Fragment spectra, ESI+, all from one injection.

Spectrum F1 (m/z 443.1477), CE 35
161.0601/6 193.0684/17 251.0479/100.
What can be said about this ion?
Formula candidates: C19H27N2O8S+ (75% of fragment height). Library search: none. tR 2449 s.

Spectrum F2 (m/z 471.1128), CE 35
223.0597/100[C11H11O5+] 427.2857/9 434.9585/5.
What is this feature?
Best ion formula, uncertain: C20H23O13+. Estimated probability 0.51. tR 2460 s.

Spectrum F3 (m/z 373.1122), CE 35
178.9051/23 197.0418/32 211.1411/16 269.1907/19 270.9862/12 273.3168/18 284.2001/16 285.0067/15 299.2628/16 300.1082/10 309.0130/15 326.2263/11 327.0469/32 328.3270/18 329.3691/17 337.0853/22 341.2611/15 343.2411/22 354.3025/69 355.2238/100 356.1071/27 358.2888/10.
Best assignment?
Formula: undetermined. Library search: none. tR 2461 s.

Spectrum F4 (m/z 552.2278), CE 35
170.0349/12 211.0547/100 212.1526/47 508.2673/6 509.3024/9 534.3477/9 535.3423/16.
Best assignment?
Best ion formula, uncertain: C23H38NO14+. Estimated probability 0.54. tR 2465 s.

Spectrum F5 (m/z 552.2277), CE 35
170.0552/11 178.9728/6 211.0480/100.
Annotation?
Formula candidates: C20H40N3NaO11P+ (84% of fragment height). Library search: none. tR 2466 s.

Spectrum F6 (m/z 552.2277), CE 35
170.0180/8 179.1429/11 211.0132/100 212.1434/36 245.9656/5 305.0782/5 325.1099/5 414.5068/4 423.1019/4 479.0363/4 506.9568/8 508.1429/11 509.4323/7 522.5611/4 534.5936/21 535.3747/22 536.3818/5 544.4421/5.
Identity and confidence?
Formula candidates: C20H40N3NaO11P+ (49% of fragment height). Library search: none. tR 2469 s.

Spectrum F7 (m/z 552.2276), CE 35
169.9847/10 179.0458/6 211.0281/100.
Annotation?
Formula candidates: C20H40N3NaO11P+ (93% of fragment height). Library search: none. tR 2471 s.

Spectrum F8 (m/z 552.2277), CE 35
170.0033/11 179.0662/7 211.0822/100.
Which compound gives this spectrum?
Formula: undetermined. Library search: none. tR 2477 s.

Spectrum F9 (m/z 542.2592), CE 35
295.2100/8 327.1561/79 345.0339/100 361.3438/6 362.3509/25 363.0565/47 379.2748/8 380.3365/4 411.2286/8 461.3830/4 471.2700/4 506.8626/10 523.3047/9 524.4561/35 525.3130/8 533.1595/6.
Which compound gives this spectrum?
Best ion formula, uncertain: C26H40NO11+. Much of the strong signal is not assigned to this ion. tR 2480 s.

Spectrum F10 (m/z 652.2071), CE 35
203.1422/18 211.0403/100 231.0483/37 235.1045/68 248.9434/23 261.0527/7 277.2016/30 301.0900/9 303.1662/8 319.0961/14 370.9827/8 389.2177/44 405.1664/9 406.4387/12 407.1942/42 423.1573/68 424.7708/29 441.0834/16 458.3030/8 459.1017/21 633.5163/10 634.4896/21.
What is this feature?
Formula: undetermined. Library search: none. tR 2484 s.

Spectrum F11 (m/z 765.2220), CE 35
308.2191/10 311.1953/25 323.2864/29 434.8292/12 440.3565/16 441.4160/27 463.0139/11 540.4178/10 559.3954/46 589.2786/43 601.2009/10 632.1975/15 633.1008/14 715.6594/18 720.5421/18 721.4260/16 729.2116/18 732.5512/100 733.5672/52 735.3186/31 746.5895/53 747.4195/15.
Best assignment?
Best ion formula, uncertain: C33H42NaO19+. A better scan would help confirm this. Much of the strong signal is not assigned to this ion. tR 2496 s.

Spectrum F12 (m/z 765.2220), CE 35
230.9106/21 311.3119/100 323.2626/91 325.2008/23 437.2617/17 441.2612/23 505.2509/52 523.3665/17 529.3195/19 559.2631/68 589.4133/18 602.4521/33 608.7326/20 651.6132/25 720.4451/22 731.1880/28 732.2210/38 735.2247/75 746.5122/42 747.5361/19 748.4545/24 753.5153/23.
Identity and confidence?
Best ion formula, uncertain: C33H42NaO19+. A better scan would help confirm this. Much of the strong signal is not assigned to this ion. tR 2498 s.

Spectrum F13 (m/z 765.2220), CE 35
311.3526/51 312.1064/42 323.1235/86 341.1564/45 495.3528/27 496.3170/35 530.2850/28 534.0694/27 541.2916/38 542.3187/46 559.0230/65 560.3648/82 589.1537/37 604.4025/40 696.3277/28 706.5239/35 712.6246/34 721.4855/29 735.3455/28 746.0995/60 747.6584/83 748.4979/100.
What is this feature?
Best ion formula, uncertain: C33H42NaO19+. Much of the strong signal is not assigned to this ion. tR 2499 s.

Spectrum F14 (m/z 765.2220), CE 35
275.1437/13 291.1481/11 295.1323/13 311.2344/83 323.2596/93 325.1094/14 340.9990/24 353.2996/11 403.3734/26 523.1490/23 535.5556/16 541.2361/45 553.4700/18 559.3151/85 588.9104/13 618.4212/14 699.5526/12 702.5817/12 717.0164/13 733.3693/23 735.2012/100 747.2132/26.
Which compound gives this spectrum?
Best ion formula, uncertain: C33H42NaO19+. A better scan would help confirm this. tR 2499 s.

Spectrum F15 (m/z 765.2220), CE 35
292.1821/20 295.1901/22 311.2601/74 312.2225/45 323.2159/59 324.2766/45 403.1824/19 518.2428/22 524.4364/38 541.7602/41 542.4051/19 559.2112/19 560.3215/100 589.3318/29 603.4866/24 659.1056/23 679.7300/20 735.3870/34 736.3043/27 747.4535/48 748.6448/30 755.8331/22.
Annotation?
Best ion formula, uncertain: C33H42NaO19+. A better scan would help confirm this. Much of the strong signal is not assigned to this ion. tR 2501 s.

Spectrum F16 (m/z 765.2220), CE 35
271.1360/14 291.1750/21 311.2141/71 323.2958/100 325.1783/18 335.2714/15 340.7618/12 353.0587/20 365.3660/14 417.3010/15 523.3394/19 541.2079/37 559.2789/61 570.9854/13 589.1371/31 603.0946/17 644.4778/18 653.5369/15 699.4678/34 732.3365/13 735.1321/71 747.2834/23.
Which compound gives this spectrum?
Best ion formula, uncertain: C33H42NaO19+. Much of the strong signal is not assigned to this ion. tR 2501 s.

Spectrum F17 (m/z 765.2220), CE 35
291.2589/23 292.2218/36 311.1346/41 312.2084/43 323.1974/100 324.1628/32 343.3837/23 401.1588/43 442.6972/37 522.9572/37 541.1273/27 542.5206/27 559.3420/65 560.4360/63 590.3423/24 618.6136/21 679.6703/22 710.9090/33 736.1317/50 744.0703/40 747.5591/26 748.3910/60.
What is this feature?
Best ion formula, uncertain: C33H42NaO19+. A better scan would help confirm this. Much of the strong signal is not assigned to this ion. tR 2502 s.

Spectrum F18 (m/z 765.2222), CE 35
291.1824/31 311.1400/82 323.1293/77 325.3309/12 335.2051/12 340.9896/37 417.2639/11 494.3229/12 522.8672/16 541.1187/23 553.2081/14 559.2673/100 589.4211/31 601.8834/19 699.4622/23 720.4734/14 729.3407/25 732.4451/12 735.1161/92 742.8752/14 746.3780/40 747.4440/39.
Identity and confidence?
Best ion formula, uncertain: C33H42NaO19+. A better scan would help confirm this. tR 2504 s.

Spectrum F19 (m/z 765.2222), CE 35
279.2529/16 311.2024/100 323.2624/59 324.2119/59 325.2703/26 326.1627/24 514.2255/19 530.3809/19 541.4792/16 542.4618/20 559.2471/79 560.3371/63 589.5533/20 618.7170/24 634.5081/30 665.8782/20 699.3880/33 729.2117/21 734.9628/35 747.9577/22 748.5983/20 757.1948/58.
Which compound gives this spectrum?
Best ion formula, uncertain: C33H42NaO19+. A better scan would help confirm this. Much of the strong signal is not assigned to this ion. tR 2504 s.

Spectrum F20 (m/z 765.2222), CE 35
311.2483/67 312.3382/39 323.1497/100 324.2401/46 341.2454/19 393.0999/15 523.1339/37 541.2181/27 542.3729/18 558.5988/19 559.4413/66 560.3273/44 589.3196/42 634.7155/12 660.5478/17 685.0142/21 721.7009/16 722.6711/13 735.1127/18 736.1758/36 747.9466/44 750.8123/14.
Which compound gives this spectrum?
Best ion formula, uncertain: C33H42NaO19+. A better scan would help confirm this. Much of the strong signal is not assigned to this ion. tR 2506 s.

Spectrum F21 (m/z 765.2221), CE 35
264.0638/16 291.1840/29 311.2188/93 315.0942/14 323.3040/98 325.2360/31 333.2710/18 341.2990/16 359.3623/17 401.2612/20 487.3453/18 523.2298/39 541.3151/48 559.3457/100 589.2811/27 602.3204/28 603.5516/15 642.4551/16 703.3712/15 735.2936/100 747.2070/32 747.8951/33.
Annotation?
Best ion formula, uncertain: C33H42NaO19+. A better scan would help confirm this. Much of the strong signal is not assigned to this ion. tR 2508 s.

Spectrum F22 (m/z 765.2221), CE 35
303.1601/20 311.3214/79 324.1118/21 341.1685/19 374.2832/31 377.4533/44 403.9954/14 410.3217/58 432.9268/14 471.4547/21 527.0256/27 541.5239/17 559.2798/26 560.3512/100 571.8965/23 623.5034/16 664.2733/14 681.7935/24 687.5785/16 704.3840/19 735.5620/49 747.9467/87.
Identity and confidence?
Best ion formula, uncertain: C33H42NaO19+. A better scan would help confirm this. Much of the strong signal is not assigned to this ion. tR 2508 s.

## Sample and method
Listed for the study as a whole: Petroselinum crispum, blank sample
Acquired on: LTQ-FT (Thermo Fisher Scientific)
Sample: treatment: cultivation shelf grown; organism: Petroselinum crispum; tissue: root; cultivar: Paramount
Study: LC-MS analysis of parsley
